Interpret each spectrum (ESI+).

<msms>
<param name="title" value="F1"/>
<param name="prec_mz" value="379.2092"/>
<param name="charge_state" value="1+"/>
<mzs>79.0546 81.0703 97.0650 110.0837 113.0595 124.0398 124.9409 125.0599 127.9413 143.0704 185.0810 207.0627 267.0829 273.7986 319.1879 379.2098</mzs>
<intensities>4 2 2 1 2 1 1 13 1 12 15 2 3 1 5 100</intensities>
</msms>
No annotation. RT = 325 s

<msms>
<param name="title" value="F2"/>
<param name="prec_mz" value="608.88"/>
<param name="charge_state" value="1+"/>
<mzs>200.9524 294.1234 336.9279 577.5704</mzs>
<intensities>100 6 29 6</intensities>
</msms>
Reads as inorganic or metal-containing ion. Estimated probability 0.65. RT = 456 s

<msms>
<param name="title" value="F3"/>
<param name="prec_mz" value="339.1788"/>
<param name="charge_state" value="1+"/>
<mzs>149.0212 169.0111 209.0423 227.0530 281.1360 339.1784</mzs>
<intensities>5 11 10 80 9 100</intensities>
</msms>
Not annotated. RT = 291 s

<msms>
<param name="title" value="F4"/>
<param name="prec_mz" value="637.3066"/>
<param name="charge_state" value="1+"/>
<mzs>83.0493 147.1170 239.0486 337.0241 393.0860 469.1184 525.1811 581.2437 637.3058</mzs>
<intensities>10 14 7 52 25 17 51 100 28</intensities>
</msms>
Not annotated. RT = 338 s

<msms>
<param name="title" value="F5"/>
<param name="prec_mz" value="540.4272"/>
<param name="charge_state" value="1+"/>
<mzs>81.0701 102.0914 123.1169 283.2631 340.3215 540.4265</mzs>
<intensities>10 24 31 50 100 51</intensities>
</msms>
No confident match or formula. RT = 326 s

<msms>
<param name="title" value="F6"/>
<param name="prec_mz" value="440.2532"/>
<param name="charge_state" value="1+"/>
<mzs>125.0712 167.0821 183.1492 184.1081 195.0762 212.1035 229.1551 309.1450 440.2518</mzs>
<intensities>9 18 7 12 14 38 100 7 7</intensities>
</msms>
Unassigned. RT = 145 s

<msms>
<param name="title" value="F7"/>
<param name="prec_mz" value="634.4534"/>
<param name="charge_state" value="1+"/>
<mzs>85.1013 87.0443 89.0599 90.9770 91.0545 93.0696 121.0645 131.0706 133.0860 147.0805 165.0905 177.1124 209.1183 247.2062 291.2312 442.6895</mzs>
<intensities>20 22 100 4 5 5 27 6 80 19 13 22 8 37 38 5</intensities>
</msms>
Unknown. RT = 321 s

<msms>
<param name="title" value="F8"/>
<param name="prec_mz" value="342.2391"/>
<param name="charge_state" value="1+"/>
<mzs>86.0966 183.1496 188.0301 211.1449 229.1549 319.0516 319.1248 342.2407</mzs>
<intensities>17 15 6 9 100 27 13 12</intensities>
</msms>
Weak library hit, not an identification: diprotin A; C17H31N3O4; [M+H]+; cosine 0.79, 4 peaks. RT = 129 s

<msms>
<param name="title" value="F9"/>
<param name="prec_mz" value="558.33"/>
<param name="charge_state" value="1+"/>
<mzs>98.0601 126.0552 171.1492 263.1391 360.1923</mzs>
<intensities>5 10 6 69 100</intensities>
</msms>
Unknown. RT = 156 s

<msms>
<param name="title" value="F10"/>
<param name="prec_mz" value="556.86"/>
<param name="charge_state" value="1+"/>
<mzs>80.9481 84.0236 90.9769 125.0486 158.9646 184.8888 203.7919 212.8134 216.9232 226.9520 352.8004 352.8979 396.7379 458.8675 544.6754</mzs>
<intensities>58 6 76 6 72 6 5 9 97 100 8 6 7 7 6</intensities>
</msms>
Reads as inorganic or metal-containing ion. Estimated probability 0.80. RT = 462 s

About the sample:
Species: Bacillus subtilis
MS platform: Q Exactive
Material: cell-free supernatant
Medium: LB
Project: Bacilus subtilis fungus interaction II
